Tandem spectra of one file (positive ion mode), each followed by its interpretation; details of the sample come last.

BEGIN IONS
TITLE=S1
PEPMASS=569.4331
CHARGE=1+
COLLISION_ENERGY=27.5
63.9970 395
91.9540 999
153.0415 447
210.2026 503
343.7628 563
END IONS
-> Ion formula C35H62KO3+; adduct and structure open. Another ion of the same compound would help confirm this. Some main peaks are unassigned, so the spectrum may be mixed. RT 14.3 min.

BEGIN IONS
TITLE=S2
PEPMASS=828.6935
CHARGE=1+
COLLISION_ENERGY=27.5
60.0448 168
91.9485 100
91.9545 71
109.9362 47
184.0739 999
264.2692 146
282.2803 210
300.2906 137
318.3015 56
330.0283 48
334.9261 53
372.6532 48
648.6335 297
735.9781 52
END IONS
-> Mass differences fit C6H12O6 to 648.6335. By mass alone: 60.0448 C2H6NO+. Formula: undetermined. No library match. RT 14.4 min.

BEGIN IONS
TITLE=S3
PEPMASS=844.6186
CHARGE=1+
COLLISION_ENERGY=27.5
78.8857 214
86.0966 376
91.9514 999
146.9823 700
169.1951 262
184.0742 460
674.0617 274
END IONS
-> Tentative composition C48H88NNaO7P+. A better scan would help confirm this. RT 14.4 min.
Assigned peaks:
- 169.1951 C12H25+
- 146.9823 C2H5NaO4P+
- 86.0966 C5H12N+

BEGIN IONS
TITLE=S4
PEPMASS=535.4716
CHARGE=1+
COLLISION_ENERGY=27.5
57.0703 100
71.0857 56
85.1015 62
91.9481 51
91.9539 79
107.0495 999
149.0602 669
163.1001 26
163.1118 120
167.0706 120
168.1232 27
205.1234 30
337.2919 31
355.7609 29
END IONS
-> Formula candidates: C34H63O4+ (69% of fragment height). Under C34H63O4+: peaks explained: 167.0706 C9H11O3+, 163.1118 C11H15O+, 149.0602 C9H9O2+, 107.0495 C7H7O+, 85.1015 C6H13+, 71.0857 C5H11+, 57.0703 C4H9+. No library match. RT 14.4 min.

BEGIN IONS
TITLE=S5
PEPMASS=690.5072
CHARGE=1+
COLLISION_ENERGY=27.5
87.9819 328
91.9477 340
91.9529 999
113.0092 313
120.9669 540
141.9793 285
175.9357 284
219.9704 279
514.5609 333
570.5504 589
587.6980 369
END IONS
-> Likely inorganic or metal-containing ion. RT 14.4 min.

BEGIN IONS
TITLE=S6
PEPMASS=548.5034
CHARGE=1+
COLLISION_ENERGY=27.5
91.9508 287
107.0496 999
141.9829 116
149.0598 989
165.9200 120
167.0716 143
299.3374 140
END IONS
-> Likely Irganox 1076, CCCCCCCCCCCCCCCCCCOC(=O)CCc1cc(C(C)(C)C)c(O)c(C(C)(C)C)c1 or a close isomer (C35H62O3, [M+NH4]+). Likely class: Fatty Acyls. RT 14.4 min.
Assigned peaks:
- 167.0716 C9H11O3+
- 149.0598 C9H9O2+
- 107.0496 C7H7O+
Chance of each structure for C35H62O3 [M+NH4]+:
- 0.78 Irganox 1076, CCCCCCCCCCCCCCCCCCOC(=O)CCc1cc(C(C)(C)C)c(O)c(C(C)(C)C)c1
- 0.22 other

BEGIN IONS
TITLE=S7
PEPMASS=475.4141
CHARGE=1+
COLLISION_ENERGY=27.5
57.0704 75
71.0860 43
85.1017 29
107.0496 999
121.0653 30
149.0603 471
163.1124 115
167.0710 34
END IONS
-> Likely octadecyl 3-(3-tert-butyl-4-hydroxyphenyl)propanoate, CCCCCCCCCCCCCCCCCCOC(=O)CCc1ccc(O)c(C(C)(C)C)c1 or a close isomer (C31H54O3, [M+H]+). Likely class: Fatty Acyls. RT 14.4 min.
Assigned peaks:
- 163.1124 C11H15O+
- 149.0603 C9H9O2+
- 107.0496 C7H7O+
- 71.0860 C5H11+
- 57.0704 C4H9+
Chance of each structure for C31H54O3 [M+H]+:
- 0.71 octadecyl 3-(3-tert-butyl-4-hydroxyphenyl)propanoate, CCCCCCCCCCCCCCCCCCOC(=O)CCc1ccc(O)c(C(C)(C)C)c1
- 0.04 tetradecyl 3-(3,5-ditert-butyl-4-hydroxyphenyl)propanoate, CCCCCCCCCCCCCCOC(=O)CCc1cc(C(C)(C)C)c(O)c(C(C)(C)C)c1
- 0.25 other

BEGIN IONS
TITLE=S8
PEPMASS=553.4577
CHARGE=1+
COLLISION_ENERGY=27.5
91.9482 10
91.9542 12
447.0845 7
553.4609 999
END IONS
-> Ion formula C35H62NaO3+; adduct and structure open. Another ion of the same compound would help confirm this. RT 14.4 min.

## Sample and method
MS platform: Thermo Q Exactive Orbitrap
Study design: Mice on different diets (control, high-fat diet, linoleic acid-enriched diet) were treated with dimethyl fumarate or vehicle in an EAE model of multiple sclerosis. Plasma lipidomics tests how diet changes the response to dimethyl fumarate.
Run type: pooled QC
Sample: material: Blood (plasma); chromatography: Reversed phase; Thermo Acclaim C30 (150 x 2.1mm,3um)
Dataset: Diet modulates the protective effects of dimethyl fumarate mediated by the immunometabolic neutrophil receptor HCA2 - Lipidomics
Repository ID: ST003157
